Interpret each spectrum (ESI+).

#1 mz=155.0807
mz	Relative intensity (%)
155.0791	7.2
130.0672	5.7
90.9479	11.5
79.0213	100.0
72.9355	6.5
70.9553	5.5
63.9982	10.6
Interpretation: Ion C7H11N2O2+, likely [M+H]+ of C7H10N2O2; structure open. Much of the strong signal is not assigned to this ion. RT = 200 s

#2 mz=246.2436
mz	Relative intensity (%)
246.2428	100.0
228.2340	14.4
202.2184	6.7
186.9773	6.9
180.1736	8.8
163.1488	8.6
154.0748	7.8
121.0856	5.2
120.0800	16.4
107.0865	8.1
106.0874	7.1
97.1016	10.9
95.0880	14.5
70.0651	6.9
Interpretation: Composition C14H32NO2+; not identified further. RT = 225 s

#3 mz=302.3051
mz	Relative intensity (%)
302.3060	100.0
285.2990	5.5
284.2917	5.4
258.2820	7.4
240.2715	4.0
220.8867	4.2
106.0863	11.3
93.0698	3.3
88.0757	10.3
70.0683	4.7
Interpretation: Composition C18H40NO2+; not identified further. A better scan would help confirm this. RT = 278 s

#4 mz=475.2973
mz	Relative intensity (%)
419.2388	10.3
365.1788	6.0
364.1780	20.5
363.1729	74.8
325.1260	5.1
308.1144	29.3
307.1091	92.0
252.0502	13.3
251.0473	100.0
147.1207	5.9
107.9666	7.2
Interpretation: Ion C28H44O4P+, likely [M+H]+ of C28H43O4P; structure open. Likely class: Organic phosphoric acids and derivatives. RT = 303 s.
Possible structures for C28H43O4P [M+H]+ (probability): bis(2,4-ditert-butylphenyl) hydrogen phosphate, CC(C)(C)c1ccc(OP(=O)(O)Oc2ccc(C(C)(C)C)cc2C(C)(C)C)c(C(C)(C)C)c1 (30%); bis(2,6-ditert-butylphenyl) hydrogen phosphate, CC(C)(C)c1cccc(C(C)(C)C)c1OP(=O)(O)Oc1c(C(C)(C)C)cccc1C(C)(C)C (7%); CC(C)(C)CC(C)(C)c1ccc(OP(=O)(O)Oc2ccc(C(C)(C)CC(C)(C)C)cc2)cc1 (4%); bis(3,5-ditert-butylphenyl) hydrogen phosphate, CC(C)(C)c1cc(OP(=O)(O)Oc2cc(C(C)(C)C)cc(C(C)(C)C)c2)cc(C(C)(C)C)c1 (3%); none of these (56%)
Annotated peaks: 419.2388 C24H36O4P+ loss of C4H8; 363.1729 C20H28O4P+; 307.1091 C16H20O4P+; 251.0473 C12H12O4P+

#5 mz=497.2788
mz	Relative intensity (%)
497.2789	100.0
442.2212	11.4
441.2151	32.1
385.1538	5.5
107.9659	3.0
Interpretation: Tentatively Cc1c(C)c(S(=O)(=O)NC(N)=NCCCC(N)C(=O)OC(C)(C)C)c(C)c2c1OC(C)(C)CC2 (C24H40N4O5S, [M+H]+). A better scan would help confirm this. RT = 340 s.
Possible structures for C24H40N4O5S [M+H]+ (probability): Cc1c(C)c(S(=O)(=O)NC(N)=NCCCC(N)C(=O)OC(C)(C)C)c(C)c2c1OC(C)(C)CC2 (58%); none of these (42%)
Annotated peaks: 497.2789 C24H41N4O5S+ precursor; 441.2151 C20H33N4O5S+ loss of C4H8; 385.1538 C16H25N4O5S+

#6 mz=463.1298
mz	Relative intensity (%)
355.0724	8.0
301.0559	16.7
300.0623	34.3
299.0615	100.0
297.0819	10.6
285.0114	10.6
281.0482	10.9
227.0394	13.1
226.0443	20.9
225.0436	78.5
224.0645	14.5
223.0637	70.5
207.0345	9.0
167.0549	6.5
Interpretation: Formula: undetermined. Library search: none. RT = 346 s

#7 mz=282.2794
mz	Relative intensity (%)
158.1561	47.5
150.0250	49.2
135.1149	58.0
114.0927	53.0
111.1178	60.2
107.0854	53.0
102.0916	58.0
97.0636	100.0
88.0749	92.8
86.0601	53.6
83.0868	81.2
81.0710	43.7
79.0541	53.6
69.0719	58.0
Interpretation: Composition C18H36NO+; not identified further. Likely class: Fatty Acyls. RT = 380 s.
Annotated peaks: 114.0927 C6H12NO+; 111.1178 C8H15+; 107.0854 C8H11+; 102.0916 C5H12NO+; 88.0749 C4H10NO+; 86.0601 C4H8NO+; 83.0868 C6H11+; 81.0710 C6H9+; 79.0541 C6H7+

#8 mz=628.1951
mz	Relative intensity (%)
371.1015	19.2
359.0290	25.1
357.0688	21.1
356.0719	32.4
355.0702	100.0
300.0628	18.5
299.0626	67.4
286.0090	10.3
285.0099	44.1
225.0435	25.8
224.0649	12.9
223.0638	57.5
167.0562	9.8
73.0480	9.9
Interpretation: Likely siloxane background ion. RT = 391 s

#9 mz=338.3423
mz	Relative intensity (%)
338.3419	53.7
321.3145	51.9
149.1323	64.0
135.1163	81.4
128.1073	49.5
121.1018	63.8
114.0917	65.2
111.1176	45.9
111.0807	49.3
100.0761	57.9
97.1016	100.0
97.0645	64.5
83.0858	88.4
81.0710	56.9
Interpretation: Ion C22H44NO+, likely [M+H]+ of C22H43NO; structure open. Likely class: Fatty Acyls. RT = 402 s.
Annotated peaks: 338.3419 C22H44NO+ precursor; 321.3145 C22H41O+ loss of NH3; 149.1323 C11H17+; 135.1163 C10H15+; 128.1073 C7H14NO+; 121.1018 C9H13+; 114.0917 C6H12NO+; 111.1176 C8H15+; 111.0807 C7H11O+; 100.0761 C5H10NO+; 97.1016 C7H13+; 97.0645 C6H9O+; 83.0858 C6H11+; 81.0710 C6H9+

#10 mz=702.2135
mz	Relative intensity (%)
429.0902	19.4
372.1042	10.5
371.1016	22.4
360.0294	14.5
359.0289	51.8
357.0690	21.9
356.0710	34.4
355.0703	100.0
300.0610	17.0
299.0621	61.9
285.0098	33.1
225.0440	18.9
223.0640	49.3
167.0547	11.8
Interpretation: Likely siloxane background ion. RT = 412 s

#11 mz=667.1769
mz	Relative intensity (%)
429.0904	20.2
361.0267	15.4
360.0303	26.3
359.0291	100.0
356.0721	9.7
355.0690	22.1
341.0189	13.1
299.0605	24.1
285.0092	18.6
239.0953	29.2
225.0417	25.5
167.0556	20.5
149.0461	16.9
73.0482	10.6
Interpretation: Likely siloxane background ion. RT = 412 s

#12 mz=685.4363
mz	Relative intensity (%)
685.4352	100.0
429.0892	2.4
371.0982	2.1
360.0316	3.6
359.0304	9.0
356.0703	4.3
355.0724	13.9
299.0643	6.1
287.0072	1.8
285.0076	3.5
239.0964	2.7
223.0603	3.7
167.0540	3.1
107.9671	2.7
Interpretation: Likely siloxane background ion. A better scan would help confirm this. RT = 414 s

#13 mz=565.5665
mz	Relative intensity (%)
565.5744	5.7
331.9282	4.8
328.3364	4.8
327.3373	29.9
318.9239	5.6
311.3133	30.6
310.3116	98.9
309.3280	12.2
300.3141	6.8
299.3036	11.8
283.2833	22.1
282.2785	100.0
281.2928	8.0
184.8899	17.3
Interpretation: Best ion formula, uncertain: C36H73N2O2+. This spectrum alone may not be enough to confirm it. RT = 425 s.
Possible structures for C36H72N2O2 [M+H]+ (probability): N-[2-(hexadecanoylamino)ethyl]octadecanamide, CCCCCCCCCCCCCCCCCC(=O)NCCNC(=O)CCCCCCCCCCCCCCC (10%); CCCCCCCCCCCCCCCC(=O)NCCN(CC)C(=O)CCCCCCCCCCCCCCC (in silico) (4%); none of these (86%)
Annotated peaks: 565.5744 C36H73N2O2+ precursor; 327.3373 C20H43N2O+; 310.3116 C20H40NO+; 309.3280 C20H41N2+; 282.2785 C18H36NO+

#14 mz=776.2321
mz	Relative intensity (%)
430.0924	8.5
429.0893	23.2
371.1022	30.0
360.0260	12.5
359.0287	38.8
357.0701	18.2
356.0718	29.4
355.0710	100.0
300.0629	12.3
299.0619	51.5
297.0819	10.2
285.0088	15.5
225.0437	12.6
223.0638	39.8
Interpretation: Likely siloxane background ion. RT = 427 s

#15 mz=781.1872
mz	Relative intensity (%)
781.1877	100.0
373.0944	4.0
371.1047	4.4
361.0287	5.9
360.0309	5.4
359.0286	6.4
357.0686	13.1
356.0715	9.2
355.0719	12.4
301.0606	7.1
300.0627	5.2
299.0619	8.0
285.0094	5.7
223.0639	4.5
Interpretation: Likely siloxane background ion. A better scan would help confirm this. RT = 434 s

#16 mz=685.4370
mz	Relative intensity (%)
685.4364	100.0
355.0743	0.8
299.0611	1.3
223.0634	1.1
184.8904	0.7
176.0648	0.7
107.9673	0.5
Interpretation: Likely siloxane background ion. RT = 445 s

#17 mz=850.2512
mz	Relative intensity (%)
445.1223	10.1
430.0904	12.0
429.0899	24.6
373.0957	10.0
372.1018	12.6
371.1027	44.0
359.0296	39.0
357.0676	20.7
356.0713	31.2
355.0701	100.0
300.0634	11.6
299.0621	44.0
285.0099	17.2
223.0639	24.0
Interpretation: Likely siloxane background ion. RT = 453 s

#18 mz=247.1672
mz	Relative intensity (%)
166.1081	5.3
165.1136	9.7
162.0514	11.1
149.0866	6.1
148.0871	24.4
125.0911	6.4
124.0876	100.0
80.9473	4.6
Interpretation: Best ion formula, uncertain: C12H19N6+. RT = 467 s.
Annotated peaks: 166.1081 C7H12N5+ loss of C5H7N; 165.1136 C8H13N4+ loss of C4H6N2; 148.0871 C8H10N3+ loss of C4H9N3; 124.0876 C6H10N3+

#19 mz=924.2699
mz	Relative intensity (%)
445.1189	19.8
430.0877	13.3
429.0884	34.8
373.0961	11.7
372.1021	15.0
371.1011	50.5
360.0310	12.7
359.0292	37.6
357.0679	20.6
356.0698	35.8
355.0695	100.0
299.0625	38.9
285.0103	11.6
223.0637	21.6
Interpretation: Likely siloxane background ion. RT = 476 s

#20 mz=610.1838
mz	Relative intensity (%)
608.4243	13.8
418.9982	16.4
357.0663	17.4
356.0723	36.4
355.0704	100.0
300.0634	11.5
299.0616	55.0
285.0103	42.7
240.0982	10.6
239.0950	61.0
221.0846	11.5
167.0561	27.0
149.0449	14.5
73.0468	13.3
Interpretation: Likely siloxane background ion. A better scan would help confirm this. RT = 481 s

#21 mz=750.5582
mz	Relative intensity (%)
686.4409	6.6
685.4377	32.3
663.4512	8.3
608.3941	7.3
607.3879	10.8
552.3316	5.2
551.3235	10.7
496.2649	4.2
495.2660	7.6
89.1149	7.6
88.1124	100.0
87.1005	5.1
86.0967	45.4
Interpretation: Low-mass fragments fit 88.1124 C5H14N+, 86.0967 C5H12N+. Formula: undetermined. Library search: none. RT = 492 s

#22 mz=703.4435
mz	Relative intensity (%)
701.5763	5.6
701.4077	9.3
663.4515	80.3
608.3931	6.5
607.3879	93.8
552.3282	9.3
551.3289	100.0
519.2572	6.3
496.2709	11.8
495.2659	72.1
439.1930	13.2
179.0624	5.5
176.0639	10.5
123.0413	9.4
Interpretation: Best ion formula, uncertain: C42H65NaO5P+. RT = 495 s.
Annotated peaks: 607.3879 C36H57NaO4P+ loss of C6H8O; 176.0639 C14H8+•; 123.0413 C5H8NaO2+

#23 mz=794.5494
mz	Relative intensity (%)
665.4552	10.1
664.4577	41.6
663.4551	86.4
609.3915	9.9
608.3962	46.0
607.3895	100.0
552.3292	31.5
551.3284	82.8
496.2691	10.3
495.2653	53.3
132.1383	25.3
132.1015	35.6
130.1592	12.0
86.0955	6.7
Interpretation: Low-mass fragments fit 132.1383 C7H18NO+, 130.1592 C8H20N+, 86.0955 C5H12N+. Formula: undetermined. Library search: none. RT = 504 s

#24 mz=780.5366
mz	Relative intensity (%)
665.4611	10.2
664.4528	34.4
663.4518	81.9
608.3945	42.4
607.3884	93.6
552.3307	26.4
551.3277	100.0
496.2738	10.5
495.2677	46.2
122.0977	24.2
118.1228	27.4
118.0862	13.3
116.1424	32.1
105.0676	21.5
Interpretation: Low-mass fragments fit 122.0977 C8H12N+, 118.1228 C6H16NO+, 118.0862 C5H12NO2+. Formula: undetermined. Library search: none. RT = 505 s

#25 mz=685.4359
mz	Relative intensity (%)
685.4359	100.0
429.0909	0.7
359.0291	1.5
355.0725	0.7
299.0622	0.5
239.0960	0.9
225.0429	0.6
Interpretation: Likely siloxane background ion. RT = 526 s

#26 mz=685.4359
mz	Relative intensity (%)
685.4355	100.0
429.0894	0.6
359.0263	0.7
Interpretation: Likely siloxane background ion. A better scan would help confirm this. RT = 528 s

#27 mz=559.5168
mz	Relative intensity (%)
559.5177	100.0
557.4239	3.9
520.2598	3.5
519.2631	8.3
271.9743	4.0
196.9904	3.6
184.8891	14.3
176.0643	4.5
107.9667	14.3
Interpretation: Likely inorganic or metal-containing ion. A better scan would help confirm this. RT = 550 s

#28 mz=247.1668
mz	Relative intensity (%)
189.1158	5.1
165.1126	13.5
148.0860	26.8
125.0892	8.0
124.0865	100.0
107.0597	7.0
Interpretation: Best ion formula, uncertain: C12H19N6+. A better scan would help confirm this. RT = 553 s.
Annotated peaks: 124.0865 C6H10N3+; 107.0597 C6H7N2+

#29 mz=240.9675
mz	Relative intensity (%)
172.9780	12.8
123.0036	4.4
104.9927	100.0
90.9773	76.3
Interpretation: Likely salt cluster ion: C4H5O6Na4+. RT = 562 s

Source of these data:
Acquired on: impact HD
Study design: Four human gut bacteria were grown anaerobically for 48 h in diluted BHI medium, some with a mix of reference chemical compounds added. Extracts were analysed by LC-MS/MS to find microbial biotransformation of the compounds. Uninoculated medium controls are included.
Sample: run type: blank
Data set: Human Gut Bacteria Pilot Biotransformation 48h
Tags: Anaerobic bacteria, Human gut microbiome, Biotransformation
